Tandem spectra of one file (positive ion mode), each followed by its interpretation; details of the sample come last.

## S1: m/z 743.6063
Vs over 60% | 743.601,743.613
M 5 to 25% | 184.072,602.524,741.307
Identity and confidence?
Likely the lipid SM 37:2;O2 (C42H83N2O6P, [M+H]+). RT = 603 s.
Peaks:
m/z 743.613 C42H84N2O6P+ precursor
m/z 743.601 C42H84N2O6P+ precursor
m/z 602.524 C35H73NO4P+ (loss of C7H11NO2)
m/z 184.072 C5H15NO4P+

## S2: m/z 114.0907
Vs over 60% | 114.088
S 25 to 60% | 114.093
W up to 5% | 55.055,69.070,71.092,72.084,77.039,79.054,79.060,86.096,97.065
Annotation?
Ion formula probably C6H12NO+. RT = 720 s.
Ranked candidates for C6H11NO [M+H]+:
0.10 4-methylpent-3-enamide, CC(C)=CCC(N)=O
0.04 2-methylpent-2-enamide, CCC=C(C)C(N)=O
0.86 not listed
Peaks:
m/z 114.093 C6H12NO+ precursor
m/z 97.065 C6H9O+ (loss of NH3)
m/z 86.096 C5H12N+ (loss of CO)
m/z 79.054 C6H7+ (loss of H2O + NH3)
m/z 69.070 C5H9+ (loss of CH3NO)
m/z 55.055 C4H7+ (loss of C2H5NO)

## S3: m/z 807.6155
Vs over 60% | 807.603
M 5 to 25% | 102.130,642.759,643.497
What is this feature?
Ion formula probably C47H85NO7P+. The selected precursor is its M+1 isotope peak. RT = 835 s

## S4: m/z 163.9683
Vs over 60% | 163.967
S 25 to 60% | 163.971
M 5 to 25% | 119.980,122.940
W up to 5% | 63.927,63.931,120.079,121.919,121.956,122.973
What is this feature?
Likely inorganic or metal-containing ion. RT = 1003 s

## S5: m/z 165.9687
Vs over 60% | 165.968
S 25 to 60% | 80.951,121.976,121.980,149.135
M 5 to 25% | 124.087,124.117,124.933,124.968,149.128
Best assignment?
Likely inorganic or metal-containing ion. RT = 1028 s

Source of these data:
Organism: Homo sapiens
Study design: Plasma lipidomics of women with cervical intraepithelial neoplasia grades 1 and 2/3, cervical cancer, and healthy controls. The study asks how plasma lipids change along progression from normal to precancer to cancer.
Preparation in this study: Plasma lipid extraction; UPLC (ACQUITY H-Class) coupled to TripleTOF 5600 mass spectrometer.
Sample metadata: material: plasma
Project: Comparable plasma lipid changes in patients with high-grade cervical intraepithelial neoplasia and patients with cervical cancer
Tags: Cervical cancer, Lipid metabolism
